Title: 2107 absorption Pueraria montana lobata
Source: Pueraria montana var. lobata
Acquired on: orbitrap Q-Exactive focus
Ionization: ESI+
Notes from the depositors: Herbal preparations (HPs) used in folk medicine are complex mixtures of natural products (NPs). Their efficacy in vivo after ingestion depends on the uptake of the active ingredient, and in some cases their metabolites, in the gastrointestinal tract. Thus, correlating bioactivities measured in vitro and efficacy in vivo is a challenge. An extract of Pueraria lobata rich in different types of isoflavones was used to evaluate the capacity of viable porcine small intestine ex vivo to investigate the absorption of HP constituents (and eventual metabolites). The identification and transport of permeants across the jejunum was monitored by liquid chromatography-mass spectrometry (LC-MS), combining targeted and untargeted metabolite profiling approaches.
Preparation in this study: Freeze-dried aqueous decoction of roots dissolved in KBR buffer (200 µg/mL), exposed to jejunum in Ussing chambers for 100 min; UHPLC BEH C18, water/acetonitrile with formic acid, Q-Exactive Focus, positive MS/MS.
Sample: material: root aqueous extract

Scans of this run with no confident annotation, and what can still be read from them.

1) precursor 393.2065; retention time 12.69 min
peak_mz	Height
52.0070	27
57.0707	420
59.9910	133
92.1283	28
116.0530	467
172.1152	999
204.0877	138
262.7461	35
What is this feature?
C18H37N2OS3+; most likely C18H36N2OS3 as [M+H]+. No structure assigned. Estimated probability 0.88.
Possible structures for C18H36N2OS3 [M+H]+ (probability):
  CCCCN(CCCC)C(=O)SSC(=S)N(CCCC)CCCC (in silico) (16%)
  CCCCN(CCCC)C(=S)S(=O)C(=S)N(CCCC)CCCC (in silico) (3%)
  other (81%)

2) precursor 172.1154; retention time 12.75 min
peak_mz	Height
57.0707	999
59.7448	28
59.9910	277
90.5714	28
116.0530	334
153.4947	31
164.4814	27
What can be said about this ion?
C9H18NS+; most likely C9H17NS as [M+H]+. No structure assigned. Estimated probability 0.96.
Possible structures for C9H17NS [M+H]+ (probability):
  1-isothiocyanato-2,4,4-trimethylpentane, CC(CN=C=S)CC(C)(C)C (15%)
  CC(C)CCCCCN=C=S (in silico) (7%)
  1-isothiocyanatooctane, CCCCCCCCN=C=S (5%)
  other (73%)

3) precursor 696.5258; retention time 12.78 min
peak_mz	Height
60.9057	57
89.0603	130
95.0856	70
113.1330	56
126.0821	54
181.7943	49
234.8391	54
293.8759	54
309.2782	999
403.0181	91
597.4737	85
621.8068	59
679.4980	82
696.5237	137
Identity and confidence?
Candidate ion formulas, none certain: C36H74NO11+, score 0.59. The first would be C36H70O11 as [M+NH4]+.

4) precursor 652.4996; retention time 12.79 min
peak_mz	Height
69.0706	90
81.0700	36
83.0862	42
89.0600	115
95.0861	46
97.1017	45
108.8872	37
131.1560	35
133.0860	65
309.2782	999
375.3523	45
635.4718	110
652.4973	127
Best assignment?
Tentatively CCCCCCCCC=CCCCCCCCC(=O)OCCOCCOCCOCCOCCOCCOCCOCCO or a related isomer (C34H66O10, [M+NH4]+). Class: Fatty Acyls. Estimated probability 0.56.
Possible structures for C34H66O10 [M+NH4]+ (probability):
  CCCCCCCCC=CCCCCCCCC(=O)OCCOCCOCCOCCOCCOCCOCCOCCO (56%)
  other (44%)

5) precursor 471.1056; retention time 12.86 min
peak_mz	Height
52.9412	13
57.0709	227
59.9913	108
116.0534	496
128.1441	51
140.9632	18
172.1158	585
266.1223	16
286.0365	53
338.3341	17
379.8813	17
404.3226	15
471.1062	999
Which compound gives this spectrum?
Likely aluminium adduct ion: AlC17H25O12Na+. Estimated probability 0.61.

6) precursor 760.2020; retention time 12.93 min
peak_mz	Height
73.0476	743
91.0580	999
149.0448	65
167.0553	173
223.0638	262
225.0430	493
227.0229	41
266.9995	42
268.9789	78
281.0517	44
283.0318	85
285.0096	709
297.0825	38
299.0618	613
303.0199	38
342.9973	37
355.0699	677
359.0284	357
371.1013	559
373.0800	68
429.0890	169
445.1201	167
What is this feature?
Likely siloxane background ion. Estimated probability 0.95.

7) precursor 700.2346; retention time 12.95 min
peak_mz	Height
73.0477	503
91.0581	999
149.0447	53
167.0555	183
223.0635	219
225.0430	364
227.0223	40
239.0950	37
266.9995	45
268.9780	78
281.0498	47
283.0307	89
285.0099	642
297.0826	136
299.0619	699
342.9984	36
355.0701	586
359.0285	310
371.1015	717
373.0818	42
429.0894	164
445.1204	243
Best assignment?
Likely siloxane background ion. Estimated probability 0.95.

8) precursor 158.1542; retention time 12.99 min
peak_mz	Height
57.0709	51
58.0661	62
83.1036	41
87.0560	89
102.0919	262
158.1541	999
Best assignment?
Ion formula probably C9H20NO+. The call may need more than this one scan. Estimated probability 0.51.

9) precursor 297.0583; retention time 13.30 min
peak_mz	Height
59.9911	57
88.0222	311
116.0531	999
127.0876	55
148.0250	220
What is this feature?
Ion formula probably C9H17N2O5S2+. Class: Organonitrogen compounds. Estimated probability 0.87.

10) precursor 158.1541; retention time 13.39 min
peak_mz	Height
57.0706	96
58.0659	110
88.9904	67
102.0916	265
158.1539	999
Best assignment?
C9H20NO+; most likely C9H19NO as [M+H]+. No structure assigned. Estimated probability 0.84.

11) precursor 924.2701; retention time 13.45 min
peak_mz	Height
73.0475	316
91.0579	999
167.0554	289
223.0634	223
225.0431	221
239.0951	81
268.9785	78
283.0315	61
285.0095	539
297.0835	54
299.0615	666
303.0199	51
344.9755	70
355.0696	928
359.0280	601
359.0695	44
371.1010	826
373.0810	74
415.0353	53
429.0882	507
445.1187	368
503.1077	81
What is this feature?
Likely siloxane background ion. Estimated probability 0.95.

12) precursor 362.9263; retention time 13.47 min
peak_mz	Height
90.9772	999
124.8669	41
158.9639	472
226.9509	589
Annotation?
Likely inorganic or metal-containing ion. Estimated probability 0.80.

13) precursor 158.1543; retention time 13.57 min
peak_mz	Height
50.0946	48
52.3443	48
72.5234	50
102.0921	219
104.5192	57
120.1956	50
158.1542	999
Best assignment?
The ion is C9H20NO+. This scan alone may not settle the call.

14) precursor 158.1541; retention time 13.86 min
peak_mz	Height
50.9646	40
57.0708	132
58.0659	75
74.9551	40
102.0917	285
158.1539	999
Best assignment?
C9H20NO+; most likely C9H19NO as [M+H]+. No structure assigned. Estimated probability 0.83.

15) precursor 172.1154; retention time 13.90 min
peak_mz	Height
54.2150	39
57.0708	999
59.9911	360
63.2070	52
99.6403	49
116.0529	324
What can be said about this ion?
Ion formula probably C9H18NS+. The call may need more than this one scan. Estimated probability 0.74.
